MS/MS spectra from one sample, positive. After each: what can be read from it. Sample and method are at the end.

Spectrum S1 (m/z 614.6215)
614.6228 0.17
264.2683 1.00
Tentatively the lipid Cer 42:1;O2 (C42H83NO3, [M+H-2H2O]+). Estimated probability 0.59. Retention time: 1518 s.

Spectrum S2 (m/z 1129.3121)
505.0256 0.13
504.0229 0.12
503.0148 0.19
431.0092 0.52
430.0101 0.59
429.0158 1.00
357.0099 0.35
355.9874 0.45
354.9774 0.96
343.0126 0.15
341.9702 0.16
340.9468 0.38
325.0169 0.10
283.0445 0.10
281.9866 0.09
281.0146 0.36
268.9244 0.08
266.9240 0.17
Likely siloxane background ion. This scan alone may not settle the call. Estimated probability 0.93. Retention time: 1521 s.

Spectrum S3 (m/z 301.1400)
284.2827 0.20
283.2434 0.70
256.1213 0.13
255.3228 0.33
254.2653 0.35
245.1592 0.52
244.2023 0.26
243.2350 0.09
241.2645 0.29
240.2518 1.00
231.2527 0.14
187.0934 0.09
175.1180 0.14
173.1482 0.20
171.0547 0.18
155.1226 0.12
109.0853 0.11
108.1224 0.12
Best ion formula, uncertain: C16H22NaO4+. This scan alone may not settle the call. Retention time: 1532 s.

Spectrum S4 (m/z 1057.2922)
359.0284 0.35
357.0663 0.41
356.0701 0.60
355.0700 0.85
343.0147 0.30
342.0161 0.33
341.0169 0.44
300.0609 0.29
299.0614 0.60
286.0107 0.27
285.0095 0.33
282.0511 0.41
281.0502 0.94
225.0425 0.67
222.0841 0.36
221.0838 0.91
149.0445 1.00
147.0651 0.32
Small ions: 149.0445 C5H9O5+, 147.0651 C6H11O4+. Retention time: 1499 s.

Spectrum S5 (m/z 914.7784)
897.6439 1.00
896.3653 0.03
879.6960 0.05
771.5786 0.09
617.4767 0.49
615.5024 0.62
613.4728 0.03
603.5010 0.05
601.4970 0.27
The ion is C57H104NO7+. This scan alone may not settle the call. Retention time: 1525 s.

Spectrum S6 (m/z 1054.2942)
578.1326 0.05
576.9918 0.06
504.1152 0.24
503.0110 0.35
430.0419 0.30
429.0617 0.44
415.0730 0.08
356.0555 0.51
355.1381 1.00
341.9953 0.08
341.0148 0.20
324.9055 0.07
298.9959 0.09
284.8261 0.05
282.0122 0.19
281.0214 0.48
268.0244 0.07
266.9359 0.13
Likely siloxane background ion. This scan alone may not settle the call. Estimated probability 0.93. Retention time: 1498 s.

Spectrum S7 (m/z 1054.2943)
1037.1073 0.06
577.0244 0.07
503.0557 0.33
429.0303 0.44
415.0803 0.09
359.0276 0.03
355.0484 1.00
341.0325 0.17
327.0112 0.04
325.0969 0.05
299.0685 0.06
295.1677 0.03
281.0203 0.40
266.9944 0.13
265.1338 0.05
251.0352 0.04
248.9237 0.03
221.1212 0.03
Likely siloxane background ion. This scan alone may not settle the call. Estimated probability 0.93. Retention time: 1508 s.

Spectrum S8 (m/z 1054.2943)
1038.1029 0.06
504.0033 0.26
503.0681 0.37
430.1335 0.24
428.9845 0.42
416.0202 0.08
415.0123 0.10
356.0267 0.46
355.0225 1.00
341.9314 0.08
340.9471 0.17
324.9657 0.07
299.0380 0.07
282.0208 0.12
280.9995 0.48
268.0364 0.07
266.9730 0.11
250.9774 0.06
Likely siloxane background ion. This scan alone may not settle the call. Estimated probability 0.93. Retention time: 1508 s.

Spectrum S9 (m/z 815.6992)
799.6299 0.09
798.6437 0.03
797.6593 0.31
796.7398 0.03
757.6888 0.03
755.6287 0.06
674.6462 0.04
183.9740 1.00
The ion is C47H96N2O6P+. This scan alone may not settle the call. Retention time: 1497 s.

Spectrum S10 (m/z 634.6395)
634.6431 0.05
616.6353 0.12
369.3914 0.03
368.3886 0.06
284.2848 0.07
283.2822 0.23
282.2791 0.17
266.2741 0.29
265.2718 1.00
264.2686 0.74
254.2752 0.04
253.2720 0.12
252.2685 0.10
Best ion formula, uncertain: C42H82NO2+. What was isolated is the M+2 isotope of that ion. Retention time: 1516 s.

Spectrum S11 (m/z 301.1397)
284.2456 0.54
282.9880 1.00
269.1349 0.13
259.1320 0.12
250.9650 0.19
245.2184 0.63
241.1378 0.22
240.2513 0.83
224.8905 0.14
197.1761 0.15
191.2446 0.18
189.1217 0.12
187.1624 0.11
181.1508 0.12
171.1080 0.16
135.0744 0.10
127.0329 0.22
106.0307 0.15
Best ion formula, uncertain: C16H22NaO4+. This scan alone may not settle the call. Retention time: 1516 s.

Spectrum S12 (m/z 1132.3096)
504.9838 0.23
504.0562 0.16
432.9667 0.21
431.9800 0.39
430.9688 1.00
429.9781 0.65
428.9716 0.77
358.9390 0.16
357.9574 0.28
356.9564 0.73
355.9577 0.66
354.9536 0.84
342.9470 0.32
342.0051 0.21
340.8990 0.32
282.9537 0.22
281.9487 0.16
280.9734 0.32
Likely siloxane background ion. This scan alone may not settle the call. Estimated probability 0.93. Retention time: 1522 s.

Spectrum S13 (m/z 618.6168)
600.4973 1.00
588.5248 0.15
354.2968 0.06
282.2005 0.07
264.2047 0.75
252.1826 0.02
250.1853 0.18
The ion is C41H80NO2+. This scan alone may not settle the call. Much of the strong signal is not assigned to this ion. Retention time: 1492 s.

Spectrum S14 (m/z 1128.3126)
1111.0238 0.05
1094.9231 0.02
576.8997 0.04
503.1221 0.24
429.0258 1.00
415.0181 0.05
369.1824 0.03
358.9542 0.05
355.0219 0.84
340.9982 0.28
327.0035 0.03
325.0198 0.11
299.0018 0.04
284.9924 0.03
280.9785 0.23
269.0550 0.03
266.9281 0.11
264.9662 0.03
Likely siloxane background ion. This scan alone may not settle the call. Estimated probability 0.93. Retention time: 1530 s.

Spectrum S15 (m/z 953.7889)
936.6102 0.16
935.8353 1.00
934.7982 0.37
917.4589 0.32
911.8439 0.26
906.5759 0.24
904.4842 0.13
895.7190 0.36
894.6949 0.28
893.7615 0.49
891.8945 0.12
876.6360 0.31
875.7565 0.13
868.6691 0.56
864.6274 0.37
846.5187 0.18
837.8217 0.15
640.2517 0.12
Best ion formula, uncertain: C59H105N2O7+. This ion alone may not settle the call. Retention time: 1493 s.

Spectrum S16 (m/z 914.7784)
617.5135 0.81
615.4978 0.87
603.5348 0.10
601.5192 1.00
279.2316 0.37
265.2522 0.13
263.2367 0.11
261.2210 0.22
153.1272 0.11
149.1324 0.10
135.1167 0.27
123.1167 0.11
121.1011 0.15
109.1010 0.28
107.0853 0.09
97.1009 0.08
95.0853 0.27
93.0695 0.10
Best ion formula, uncertain: C57H104NO7+. Retention time: 1525 s.

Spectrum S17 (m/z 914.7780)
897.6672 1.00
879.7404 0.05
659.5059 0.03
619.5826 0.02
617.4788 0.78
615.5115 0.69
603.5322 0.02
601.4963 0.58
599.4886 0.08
The ion is C57H104NO7+. This scan alone may not settle the call. Retention time: 1513 s.

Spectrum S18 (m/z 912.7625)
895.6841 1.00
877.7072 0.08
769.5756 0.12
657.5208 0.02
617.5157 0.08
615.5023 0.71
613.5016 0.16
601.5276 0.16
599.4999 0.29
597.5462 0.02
Best ion formula, uncertain: C57H102NO7+. This scan alone may not settle the call. Retention time: 1487 s.

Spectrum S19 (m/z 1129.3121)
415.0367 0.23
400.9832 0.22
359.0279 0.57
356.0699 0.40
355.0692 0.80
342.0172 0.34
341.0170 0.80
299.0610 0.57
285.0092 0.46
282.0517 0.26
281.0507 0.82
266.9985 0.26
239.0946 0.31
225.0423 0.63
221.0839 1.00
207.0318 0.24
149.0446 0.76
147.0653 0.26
Small ions: 149.0446 C5H9O5+, 147.0653 C6H11O4+. Retention time: 1521 s.

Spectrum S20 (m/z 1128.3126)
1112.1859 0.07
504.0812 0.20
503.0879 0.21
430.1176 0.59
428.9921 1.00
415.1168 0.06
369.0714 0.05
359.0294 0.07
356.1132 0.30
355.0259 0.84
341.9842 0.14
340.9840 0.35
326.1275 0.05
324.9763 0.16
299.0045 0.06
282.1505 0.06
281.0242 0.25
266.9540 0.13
Likely siloxane background ion. This scan alone may not settle the call. Estimated probability 0.93. Retention time: 1530 s.

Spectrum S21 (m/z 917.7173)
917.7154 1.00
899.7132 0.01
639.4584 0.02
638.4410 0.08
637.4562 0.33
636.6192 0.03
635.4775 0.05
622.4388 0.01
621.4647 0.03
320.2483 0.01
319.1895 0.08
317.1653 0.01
Best ion formula, uncertain: C57H98NaO7+. This scan alone may not settle the call. Retention time: 1496 s.

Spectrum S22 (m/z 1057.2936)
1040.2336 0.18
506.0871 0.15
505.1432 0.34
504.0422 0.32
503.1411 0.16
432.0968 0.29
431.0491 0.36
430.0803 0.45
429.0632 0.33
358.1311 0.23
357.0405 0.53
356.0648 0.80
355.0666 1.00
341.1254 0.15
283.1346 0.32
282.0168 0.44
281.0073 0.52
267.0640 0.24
Likely siloxane background ion. This scan alone may not settle the call. Estimated probability 0.93. Retention time: 1508 s.

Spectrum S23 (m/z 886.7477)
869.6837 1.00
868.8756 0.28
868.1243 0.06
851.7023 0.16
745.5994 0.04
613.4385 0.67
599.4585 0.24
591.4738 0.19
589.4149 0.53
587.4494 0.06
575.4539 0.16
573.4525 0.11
Best ion formula, uncertain: C55H100NO7+. This scan alone may not settle the call. Much of the strong signal is not assigned to this ion. Retention time: 1496 s.

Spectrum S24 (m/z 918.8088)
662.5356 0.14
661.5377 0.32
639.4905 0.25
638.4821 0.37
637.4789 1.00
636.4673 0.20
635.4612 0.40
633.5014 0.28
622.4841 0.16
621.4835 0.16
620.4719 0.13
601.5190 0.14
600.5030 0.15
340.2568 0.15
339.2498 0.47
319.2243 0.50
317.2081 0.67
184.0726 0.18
Best ion formula, uncertain: C57H108NO7+. The call may need more than this one scan. Retention time: 1538 s.

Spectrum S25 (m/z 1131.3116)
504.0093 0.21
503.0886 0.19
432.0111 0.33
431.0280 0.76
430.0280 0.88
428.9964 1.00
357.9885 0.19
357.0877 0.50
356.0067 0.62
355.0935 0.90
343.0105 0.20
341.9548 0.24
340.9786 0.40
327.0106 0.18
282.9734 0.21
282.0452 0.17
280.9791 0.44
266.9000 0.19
Likely siloxane background ion. This scan alone may not settle the call. Estimated probability 0.93. Retention time: 1530 s.

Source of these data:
Organism or sample type: Homo sapiens
Instrument: LTQ Velos ETD
Study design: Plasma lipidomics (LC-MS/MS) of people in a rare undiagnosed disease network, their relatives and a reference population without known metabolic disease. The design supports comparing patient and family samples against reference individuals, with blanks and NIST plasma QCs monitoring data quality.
Material: blood plasma
Clinical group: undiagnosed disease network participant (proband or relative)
Method: LC-MS/MS lipidomics positive mode
Project: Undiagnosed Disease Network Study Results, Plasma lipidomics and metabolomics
